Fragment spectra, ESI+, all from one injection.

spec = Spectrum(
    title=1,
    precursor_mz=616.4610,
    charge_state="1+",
    peak_list={71.084: (9, "C5H11+"), 73.063: (4, "C4H9O+"), 89.059: (9, "C4H9O2+"), 99.115: 2, 113.061: 2, 133.084: 6, 134.087: 3, 161.121: 1, 177.109: 4, 229.212: 2, 283.173: (1, "C12H27O7+"), 309.191: (1, "C14H29O7+"), 353.213: 1, 386.135: 2, 459.284: 3, 512.379: (1, "C25H54NO9+"), 599.434: (7, "C30H63O11+ (NH3 lost)"), 600.432: (5, "C29H62NO11+ (CH4 lost)"), 614.748: 3, 616.466: (100, "precursor")}
)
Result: The ion is C30H66NO11+. This scan alone may not settle the call. Estimated probability 0.95. Elutes at 2.3 min.

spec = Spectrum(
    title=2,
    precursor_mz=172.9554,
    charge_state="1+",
    peak_list={74.016: 100, 75.022: 15, 108.985: 88, 109.990: 9, 110.982: 21, 111.987: 3, 144.961: (8, "C6H3Cl2+ (CO lost)"), 146.957: 5}
)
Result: Tentative composition C7H3Cl2O+. Estimated probability 0.60. Elutes at 2.2 min.
Structure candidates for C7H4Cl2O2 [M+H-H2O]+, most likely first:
- 2,6-dichlorobenzoic acid, O=C(O)c1c(Cl)cccc1Cl: 45%
- none of these: 55%

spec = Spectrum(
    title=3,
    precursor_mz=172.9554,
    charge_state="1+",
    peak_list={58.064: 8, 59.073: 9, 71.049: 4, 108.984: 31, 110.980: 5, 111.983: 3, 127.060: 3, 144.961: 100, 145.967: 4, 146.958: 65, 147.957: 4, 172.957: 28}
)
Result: Likely inorganic or metal-containing ion. Estimated probability 0.80. Elutes at 2.3 min.

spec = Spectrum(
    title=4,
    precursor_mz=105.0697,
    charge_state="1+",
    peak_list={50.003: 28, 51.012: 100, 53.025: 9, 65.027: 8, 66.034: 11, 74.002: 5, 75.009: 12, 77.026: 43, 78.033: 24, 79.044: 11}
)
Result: Tentative composition C8H9+. Some main peaks are unassigned, so the spectrum may be mixed. Elutes at 2.0 min.

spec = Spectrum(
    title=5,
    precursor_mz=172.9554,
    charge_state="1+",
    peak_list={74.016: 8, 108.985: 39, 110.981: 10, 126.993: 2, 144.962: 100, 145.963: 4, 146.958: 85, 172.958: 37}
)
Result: Likely inorganic or metal-containing ion. Estimated probability 0.80. Elutes at 2.2 min.

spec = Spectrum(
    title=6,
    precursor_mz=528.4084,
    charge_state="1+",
    peak_list={71.085: (5, "C5H11+"), 89.062: 9, 117.090: (5, "C6H13O2+"), 133.082: 4, 221.134: 2, 230.216: 1, 265.165: (1, "C12H25O6+"), 273.244: 5, 283.173: (2, "C12H27O7+"), 309.186: 3, 344.042: 4, 353.222: 1, 371.238: 2, 386.129: 1, 483.334: 2, 511.307: 1, 511.384: (22, "C26H55O9+ (NH3 lost)"), 512.389: 7, 513.372: 1, 513.410: 3, 514.380: 1, 528.409: (100, "precursor")}
)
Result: Tentative composition C26H58NO9+. Estimated probability 0.70. Elutes at 2.4 min.

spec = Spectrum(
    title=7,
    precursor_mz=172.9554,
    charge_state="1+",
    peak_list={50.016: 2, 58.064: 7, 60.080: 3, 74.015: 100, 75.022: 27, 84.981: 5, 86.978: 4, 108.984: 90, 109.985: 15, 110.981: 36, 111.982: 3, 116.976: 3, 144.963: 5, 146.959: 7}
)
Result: Tentative composition C7H3Cl2O+. Estimated probability 0.60. Elutes at 2.3 min.
Structure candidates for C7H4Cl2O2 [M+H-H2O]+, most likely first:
- 2,6-dichlorobenzoic acid, O=C(O)c1c(Cl)cccc1Cl: 45%
- none of these: 55%

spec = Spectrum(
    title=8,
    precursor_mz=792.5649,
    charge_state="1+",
    peak_list={57.072: 1, 71.049: (1, "C4H7O+"), 71.084: (2, "C5H11+"), 73.063: (2, "C4H9O+"), 85.104: 1, 87.047: 1, 89.059: (5, "C4H9O2+"), 117.090: (1, "C6H13O2+"), 131.069: (1, "C6H11O3+"), 133.087: (2, "C6H13O3+"), 175.102: 1, 177.111: (1, "C8H17O4+"), 185.189: (1, "C12H25O+"), 229.221: 1, 230.223: 1, 265.159: (1, "C19H21O+"), 353.216: (1, "C16H33O8+"), 617.367: 1, 643.445: 1, 775.536: (2, "C38H79O15+ (NH3 lost)"), 776.556: 1, 792.570: (100, "precursor")}
)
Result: [M+NH4]+ of C38H78O15; a weak lead is CCCCCCCCCCOCCOCCOCCOCCOCCOCCOCCOCCOCCOCCOCCOCCOCCOCCO or something close to it. Likely class: Organooxygen compounds. Estimated probability 0.66. Elutes at 2.3 min.
Structure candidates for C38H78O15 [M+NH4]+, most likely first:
- CCCCCCCCCCOCCOCCOCCOCCOCCOCCOCCOCCOCCOCCOCCOCCOCCOCCO: 66%
- none of these: 34%

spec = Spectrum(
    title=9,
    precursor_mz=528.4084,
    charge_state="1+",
    peak_list={55.055: (4, "C4H7+"), 57.069: (33, "C4H9+"), 58.074: 5, 71.085: (62, "C5H11+"), 73.065: (15, "C4H9O+"), 83.088: 4, 85.063: 2, 85.102: (39, "C6H13+"), 86.106: 5, 87.046: 5, 89.061: (100, "C4H9O2+"), 90.064: 10, 108.077: 3, 117.094: 15, 133.086: (22, "C6H13O3+"), 135.102: (13, "C6H15O3+"), 177.111: (6, "C8H17O4+")}
)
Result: [M+NH4]+ of C26H54O9; a weak lead is CCCCCCCCCCOCCOCCOCCOCCOCCOCCOCCOCCO or something close to it. Likely class: Organooxygen compounds. Estimated probability 0.69. Elutes at 2.4 min.
Structure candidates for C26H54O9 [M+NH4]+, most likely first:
- CCCCCCCCCCOCCOCCOCCOCCOCCOCCOCCOCCO: 69%
- none of these: 31%

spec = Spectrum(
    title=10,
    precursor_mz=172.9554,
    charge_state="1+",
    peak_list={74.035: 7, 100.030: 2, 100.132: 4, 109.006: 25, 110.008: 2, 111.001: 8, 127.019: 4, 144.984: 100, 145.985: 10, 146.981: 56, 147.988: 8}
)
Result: Likely inorganic or metal-containing ion. Estimated probability 0.80. Elutes at 2.2 min.

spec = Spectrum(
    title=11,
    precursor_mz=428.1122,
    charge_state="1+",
    peak_list={58.066: (30, "C3H8N+"), 61.009: 3, 69.033: (61, "C4H5O+"), 87.046: 2, 91.052: 3, 123.123: 6, 126.092: (25, "C7H12NO+"), 127.095: 8, 145.963: 3, 153.101: (5, "C8H13N2O+"), 154.086: 3, 172.955: (100, "C7H3Cl2O+"), 173.957: 7, 174.951: 67, 176.951: (4, "C6H3Cl2O2+"), 209.122: 4, 210.162: 2}
)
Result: Tentative composition C19H24Cl2N3O4+. Estimated probability 0.65. Elutes at 2.2 min.

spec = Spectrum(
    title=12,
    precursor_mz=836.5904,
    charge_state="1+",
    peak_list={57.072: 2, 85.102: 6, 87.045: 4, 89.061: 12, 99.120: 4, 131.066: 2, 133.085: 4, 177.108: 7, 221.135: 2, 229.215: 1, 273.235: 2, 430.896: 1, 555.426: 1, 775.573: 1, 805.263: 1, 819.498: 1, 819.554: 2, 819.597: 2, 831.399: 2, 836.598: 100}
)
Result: Tentative composition C40H86NO16+. This scan alone may not settle the call. Elutes at 2.3 min.

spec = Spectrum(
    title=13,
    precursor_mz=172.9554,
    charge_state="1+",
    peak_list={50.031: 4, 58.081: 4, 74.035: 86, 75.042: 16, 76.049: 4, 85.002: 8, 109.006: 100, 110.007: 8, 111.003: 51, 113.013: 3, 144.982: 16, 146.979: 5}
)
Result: Likely inorganic or metal-containing ion. This scan alone may not settle the call. Estimated probability 0.78. Elutes at 2.2 min.

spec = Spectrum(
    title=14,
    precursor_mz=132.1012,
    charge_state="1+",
    peak_list={51.022: 3, 58.065: (100, "C3H8N+ (C3H6O2 lost)"), 59.073: 47, 60.081: (42, "C3H10N+ (C3H4O2 lost)"), 61.084: 6, 72.986: 3, 73.003: 3, 73.028: (22, "C3H5O2+ (C3H9N lost)"), 74.983: 2, 77.037: 9, 84.941: 7, 93.066: 2, 104.046: 3, 106.080: 5, 107.048: 8, 115.054: 6, 132.102: (96, "precursor")}
)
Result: Likely formula C6H13NO2 ([M+H]+, ion C6H14NO2+). Estimated probability 0.89. Elutes at 2.1 min.
Structure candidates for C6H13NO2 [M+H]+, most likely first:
- Beta-alanine betaine, C[N+](C)(C)CCC(=O)[O-]: 55%
- none of these: 45%

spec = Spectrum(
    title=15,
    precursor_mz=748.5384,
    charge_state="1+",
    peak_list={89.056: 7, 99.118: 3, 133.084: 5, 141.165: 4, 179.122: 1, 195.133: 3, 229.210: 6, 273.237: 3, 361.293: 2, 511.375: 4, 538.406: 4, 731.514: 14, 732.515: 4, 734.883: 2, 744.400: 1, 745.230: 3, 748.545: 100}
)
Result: Tentative composition C36H78NO14+. This scan alone may not settle the call. Elutes at 2.3 min.

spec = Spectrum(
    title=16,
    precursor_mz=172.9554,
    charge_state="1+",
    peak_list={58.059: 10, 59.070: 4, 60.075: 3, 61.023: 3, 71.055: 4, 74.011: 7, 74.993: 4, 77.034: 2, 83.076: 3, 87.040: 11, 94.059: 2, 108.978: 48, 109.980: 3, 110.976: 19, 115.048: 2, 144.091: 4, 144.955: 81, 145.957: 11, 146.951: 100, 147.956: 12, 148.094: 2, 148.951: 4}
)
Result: Tentative composition C7H3Cl2O+. This scan alone may not settle the call. Some main peaks are unassigned, so the spectrum may be mixed. Elutes at 2.0 min.

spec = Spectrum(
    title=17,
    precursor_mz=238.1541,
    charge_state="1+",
    peak_list={51.899: 3, 69.033: (24, "C4H5O+"), 89.059: 14, 126.090: (100, "C7H12NO+"), 127.099: 6, 154.087: 42, 210.016: 18, 221.120: 6, 238.154: (37, "precursor")}
)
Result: Tentative composition C12H20N3O2+. Estimated probability 0.50. Elutes at 2.2 min.

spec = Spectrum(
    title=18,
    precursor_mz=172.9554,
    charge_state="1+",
    peak_list={74.016: 100, 75.021: 19, 83.973: 2, 84.983: 3, 108.985: 95, 109.988: 6, 110.981: 32, 111.984: 4, 144.960: (5, "C6H3Cl2+ (CO lost)"), 145.962: 2, 146.957: 9}
)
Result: Tentative composition C7H3Cl2O+. Estimated probability 0.60. Elutes at 2.2 min.
Structure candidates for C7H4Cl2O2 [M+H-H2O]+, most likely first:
- 2,6-dichlorobenzoic acid, O=C(O)c1c(Cl)cccc1Cl: 45%
- none of these: 55%

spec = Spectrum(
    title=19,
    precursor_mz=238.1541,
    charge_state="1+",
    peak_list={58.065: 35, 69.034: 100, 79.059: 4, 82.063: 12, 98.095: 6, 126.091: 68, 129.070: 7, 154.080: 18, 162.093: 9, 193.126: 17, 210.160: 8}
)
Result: Candidate ion formulas, none certain: C12H20N3O2+ (score 0.69, explains 72%). If right, neutral C12H19N3O2, [M+H]+. If C12H20N3O2+: assigned ions: 210.160 C11H20N3O+, 129.070 C10H9+, 126.091 C7H12NO+, 98.095 C6H12N+, 82.063 C5H8N+, 69.034 C4H5O+, 58.065 C3H8N+. Elutes at 2.2 min.

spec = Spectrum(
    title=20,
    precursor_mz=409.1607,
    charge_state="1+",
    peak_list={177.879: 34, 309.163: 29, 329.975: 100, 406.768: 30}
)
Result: Tentative composition C22H26NaO6+. This scan alone may not settle the call. Elutes at 2.0 min.

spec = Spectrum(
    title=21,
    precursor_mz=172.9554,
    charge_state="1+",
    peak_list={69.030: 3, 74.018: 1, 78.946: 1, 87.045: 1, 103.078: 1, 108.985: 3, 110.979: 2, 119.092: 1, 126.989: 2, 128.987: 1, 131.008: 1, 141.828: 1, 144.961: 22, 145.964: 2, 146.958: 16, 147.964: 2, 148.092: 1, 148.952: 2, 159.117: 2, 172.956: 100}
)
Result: Likely inorganic or metal-containing ion. Estimated probability 0.80. Elutes at 2.2 min.

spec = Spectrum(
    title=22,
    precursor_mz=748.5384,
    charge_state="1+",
    peak_list={57.067: 14, 59.053: 11, 69.035: 2, 71.089: 21, 73.067: 11, 85.102: (19, "C6H13+"), 87.044: (24, "C4H7O2+"), 88.048: 8, 89.060: (100, "C4H9O2+"), 91.075: (6, "C4H11O2+"), 117.093: 6, 131.077: 4, 133.087: (31, "C6H13O3+"), 141.165: 5, 179.128: (10, "C8H19O4+"), 273.236: 4, 473.186: 9, 631.449: 3, 653.437: 5, 688.445: 4}
)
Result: [M+NH4]+ of C36H74O14; a weak lead is CCCCCCCCCCOCCOCCOCCOCCOCCOCCOCCOCCOCCOCCOCCOCCOCCO or something close to it. This scan alone may not settle the call. Estimated probability 0.62. Elutes at 2.3 min.
Structure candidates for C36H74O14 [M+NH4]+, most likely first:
- CCCCCCCCCCOCCOCCOCCOCCOCCOCCOCCOCCOCCOCCOCCOCCOCCO: 62%
- none of these: 38%

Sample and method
Sample origin: Antarctic bacteria
Instrument: Agilent QTOF
Preparation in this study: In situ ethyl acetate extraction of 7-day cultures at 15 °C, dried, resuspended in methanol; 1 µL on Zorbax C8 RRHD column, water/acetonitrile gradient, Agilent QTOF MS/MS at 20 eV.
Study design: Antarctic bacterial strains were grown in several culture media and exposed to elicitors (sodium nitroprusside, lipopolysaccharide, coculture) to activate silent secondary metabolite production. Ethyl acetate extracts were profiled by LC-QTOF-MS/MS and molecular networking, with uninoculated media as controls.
Treatment: untreated control
Medium: ISP4
Dataset: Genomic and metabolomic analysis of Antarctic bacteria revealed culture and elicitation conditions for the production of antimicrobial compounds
